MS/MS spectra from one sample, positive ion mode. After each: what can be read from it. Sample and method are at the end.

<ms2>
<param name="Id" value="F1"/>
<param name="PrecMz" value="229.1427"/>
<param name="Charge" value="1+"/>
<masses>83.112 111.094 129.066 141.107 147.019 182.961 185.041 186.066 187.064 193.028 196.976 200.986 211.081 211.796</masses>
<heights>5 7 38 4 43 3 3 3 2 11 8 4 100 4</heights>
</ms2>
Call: Ion formula probably C12H21O4+. A better scan would help confirm this. Much of the strong signal is not assigned to this ion. tR 9.6 min.

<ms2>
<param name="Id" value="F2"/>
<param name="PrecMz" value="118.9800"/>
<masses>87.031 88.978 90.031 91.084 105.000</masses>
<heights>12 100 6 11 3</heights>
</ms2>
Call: Likely inorganic or metal-containing ion. A better scan would help confirm this. tR 9.6 min.

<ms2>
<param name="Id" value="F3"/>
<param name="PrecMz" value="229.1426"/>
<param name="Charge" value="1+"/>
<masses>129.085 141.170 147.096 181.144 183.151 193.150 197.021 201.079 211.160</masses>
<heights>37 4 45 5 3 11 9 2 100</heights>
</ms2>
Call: Ion formula probably C12H21O4+. A better scan would help confirm this. Much of the strong signal is not assigned to this ion. tR 9.6 min.

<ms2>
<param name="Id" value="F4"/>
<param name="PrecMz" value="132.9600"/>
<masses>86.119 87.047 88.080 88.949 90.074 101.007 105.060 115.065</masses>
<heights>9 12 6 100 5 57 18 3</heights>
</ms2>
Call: Likely inorganic or metal-containing ion. A better scan would help confirm this. tR 9.6 min.

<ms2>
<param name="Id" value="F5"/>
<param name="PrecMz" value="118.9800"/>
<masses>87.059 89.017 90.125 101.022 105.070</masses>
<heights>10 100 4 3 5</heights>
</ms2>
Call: Likely inorganic or metal-containing ion. A better scan would help confirm this. tR 9.6 min.

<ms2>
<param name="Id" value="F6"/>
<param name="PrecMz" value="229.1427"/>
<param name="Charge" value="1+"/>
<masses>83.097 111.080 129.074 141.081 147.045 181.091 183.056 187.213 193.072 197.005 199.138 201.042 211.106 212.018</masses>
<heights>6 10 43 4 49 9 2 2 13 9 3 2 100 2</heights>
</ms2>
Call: Ion formula probably C12H21O4+. A better scan would help confirm this. Much of the strong signal is not assigned to this ion. tR 9.6 min.

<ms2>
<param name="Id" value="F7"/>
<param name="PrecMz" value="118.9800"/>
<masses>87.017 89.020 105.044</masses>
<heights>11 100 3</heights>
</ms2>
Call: Likely inorganic or metal-containing ion. A better scan would help confirm this. tR 9.6 min.

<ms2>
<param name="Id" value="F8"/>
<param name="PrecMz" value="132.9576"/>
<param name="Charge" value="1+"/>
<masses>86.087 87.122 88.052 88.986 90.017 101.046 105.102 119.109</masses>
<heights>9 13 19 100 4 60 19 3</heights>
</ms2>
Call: Likely inorganic or metal-containing ion. A better scan would help confirm this. tR 9.6 min.

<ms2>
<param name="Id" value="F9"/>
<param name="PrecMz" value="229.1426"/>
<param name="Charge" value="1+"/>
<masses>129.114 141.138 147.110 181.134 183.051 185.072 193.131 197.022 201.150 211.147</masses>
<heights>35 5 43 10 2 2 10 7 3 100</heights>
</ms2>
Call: Ion formula C12H21O4+; adduct and structure open. A better scan would help confirm this. Much of the strong signal is not assigned to this ion. tR 9.6 min.

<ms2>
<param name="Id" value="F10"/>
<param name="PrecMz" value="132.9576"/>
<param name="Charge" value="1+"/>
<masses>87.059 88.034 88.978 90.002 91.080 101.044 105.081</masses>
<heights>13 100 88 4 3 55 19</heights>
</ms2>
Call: Likely inorganic or metal-containing ion. A better scan would help confirm this. tR 9.6 min.

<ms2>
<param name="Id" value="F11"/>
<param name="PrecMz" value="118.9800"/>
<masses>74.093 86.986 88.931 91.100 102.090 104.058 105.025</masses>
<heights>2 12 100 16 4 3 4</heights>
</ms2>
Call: Likely inorganic or metal-containing ion. A better scan would help confirm this. tR 9.6 min.

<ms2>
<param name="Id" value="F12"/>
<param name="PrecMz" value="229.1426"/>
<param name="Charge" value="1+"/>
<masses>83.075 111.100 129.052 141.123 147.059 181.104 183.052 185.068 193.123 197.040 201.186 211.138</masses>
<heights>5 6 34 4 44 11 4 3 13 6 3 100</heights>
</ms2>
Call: Ion formula probably C12H21O4+. A better scan would help confirm this. Much of the strong signal is not assigned to this ion. tR 9.6 min.

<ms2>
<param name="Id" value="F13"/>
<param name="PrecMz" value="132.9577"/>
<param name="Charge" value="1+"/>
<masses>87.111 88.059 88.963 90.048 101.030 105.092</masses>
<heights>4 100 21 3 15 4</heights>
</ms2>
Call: Likely inorganic or metal-containing ion. A better scan would help confirm this. tR 9.6 min.

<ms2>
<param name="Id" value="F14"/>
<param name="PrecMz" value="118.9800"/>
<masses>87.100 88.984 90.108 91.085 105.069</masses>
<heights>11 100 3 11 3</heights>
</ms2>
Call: Likely inorganic or metal-containing ion. A better scan would help confirm this. tR 9.6 min.

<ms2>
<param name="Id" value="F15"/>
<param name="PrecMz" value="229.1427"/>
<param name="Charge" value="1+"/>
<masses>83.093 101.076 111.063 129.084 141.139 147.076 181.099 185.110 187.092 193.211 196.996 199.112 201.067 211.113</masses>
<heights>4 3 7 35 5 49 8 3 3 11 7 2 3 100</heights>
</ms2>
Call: Ion formula probably C12H21O4+. A better scan would help confirm this. Much of the strong signal is not assigned to this ion. tR 9.6 min.

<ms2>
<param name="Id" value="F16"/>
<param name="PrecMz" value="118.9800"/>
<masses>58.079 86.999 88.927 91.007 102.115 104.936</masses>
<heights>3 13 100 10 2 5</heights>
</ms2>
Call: Likely inorganic or metal-containing ion. A better scan would help confirm this. tR 9.7 min.

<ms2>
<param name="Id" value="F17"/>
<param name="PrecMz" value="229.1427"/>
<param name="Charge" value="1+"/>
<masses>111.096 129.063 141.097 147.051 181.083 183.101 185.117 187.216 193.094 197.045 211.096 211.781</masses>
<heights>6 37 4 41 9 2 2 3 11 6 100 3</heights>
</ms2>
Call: Ion formula probably C12H21O4+. A better scan would help confirm this. Much of the strong signal is not assigned to this ion. tR 9.7 min.

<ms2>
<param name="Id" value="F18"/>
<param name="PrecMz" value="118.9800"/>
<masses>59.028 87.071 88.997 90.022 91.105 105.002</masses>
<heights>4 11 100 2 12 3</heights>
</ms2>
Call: Likely inorganic or metal-containing ion. A better scan would help confirm this. tR 9.7 min.

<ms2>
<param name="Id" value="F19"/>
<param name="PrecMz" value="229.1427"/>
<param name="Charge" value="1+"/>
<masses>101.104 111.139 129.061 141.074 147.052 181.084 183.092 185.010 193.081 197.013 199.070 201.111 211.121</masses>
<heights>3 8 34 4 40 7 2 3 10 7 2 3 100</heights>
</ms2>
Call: Ion formula probably C12H21O4+. A better scan would help confirm this. Much of the strong signal is not assigned to this ion. tR 9.7 min.

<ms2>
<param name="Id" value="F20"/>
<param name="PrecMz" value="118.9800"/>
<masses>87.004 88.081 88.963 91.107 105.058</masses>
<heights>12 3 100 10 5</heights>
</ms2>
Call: Likely inorganic or metal-containing ion. A better scan would help confirm this. tR 9.7 min.

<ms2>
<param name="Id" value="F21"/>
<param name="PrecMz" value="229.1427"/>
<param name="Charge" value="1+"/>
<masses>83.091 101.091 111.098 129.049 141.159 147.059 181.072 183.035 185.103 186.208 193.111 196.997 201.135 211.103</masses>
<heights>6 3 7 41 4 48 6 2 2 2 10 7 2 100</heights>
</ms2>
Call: Ion formula C12H21O4+; adduct and structure open. A better scan would help confirm this. Much of the strong signal is not assigned to this ion. tR 9.7 min.

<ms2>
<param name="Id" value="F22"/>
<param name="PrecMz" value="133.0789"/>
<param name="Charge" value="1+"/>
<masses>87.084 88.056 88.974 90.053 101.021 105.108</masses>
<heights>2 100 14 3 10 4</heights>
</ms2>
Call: Ion formula probably C5H13N2S+. A better scan would help confirm this. Much of the strong signal is not assigned to this ion. tR 9.7 min.

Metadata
Organism: Homo sapiens
MS platform: LTQ Orbitrap Velos (Thermo Scientific)
Preparation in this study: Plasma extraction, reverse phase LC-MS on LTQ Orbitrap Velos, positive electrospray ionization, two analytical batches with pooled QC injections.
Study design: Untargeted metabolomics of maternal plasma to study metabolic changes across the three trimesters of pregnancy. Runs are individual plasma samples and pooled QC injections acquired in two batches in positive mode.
Sample: material: maternal plasma
Dataset: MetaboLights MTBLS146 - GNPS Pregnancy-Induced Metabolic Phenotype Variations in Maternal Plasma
